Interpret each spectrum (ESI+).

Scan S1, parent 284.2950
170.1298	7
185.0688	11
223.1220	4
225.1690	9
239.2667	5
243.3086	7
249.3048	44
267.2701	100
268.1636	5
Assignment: Tentative composition C18H38NO+. Eluted at 149 s.

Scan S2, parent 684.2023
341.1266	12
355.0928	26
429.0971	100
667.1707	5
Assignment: Likely siloxane background ion. A better scan would help confirm this. Eluted at 139 s.

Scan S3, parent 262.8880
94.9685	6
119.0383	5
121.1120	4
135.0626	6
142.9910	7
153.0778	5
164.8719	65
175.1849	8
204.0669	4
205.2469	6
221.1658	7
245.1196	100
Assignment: Likely inorganic or metal-containing ion. A better scan would help confirm this. Eluted at 155 s.

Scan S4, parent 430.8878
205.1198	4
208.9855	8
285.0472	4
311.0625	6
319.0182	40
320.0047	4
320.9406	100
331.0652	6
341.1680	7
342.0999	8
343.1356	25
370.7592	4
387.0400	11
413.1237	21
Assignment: Likely inorganic or metal-containing ion. A better scan would help confirm this. Eluted at 142 s.

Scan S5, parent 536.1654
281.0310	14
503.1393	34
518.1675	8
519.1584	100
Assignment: Likely siloxane background ion. A better scan would help confirm this. Eluted at 152 s.

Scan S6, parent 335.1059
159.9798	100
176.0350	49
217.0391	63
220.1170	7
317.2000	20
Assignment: Tentative composition C16H19N2O4S+. A better scan would help confirm this. Eluted at 163 s.

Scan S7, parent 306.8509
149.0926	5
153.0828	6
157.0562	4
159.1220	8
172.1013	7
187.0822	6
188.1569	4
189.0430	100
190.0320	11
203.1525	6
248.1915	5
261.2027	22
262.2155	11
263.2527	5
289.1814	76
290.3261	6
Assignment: Likely inorganic or metal-containing ion. A better scan would help confirm this. Eluted at 159 s.

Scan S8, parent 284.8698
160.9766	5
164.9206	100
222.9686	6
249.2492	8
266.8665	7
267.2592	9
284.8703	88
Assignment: Likely inorganic or metal-containing ion. Eluted at 146 s.

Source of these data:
Source: Homo sapiens
MS platform: LTQ Orbitrap Velos
Study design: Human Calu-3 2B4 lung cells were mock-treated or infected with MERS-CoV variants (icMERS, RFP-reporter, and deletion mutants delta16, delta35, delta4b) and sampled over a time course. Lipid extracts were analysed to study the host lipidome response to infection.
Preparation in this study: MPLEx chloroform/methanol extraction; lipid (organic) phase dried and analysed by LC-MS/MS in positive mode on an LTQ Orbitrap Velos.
Time: 0 hours
Material: Calu-3 2B4 cells
Treatment: MERS-CoV delta4b mutant infection
Method: lipidomics, positive mode
Project: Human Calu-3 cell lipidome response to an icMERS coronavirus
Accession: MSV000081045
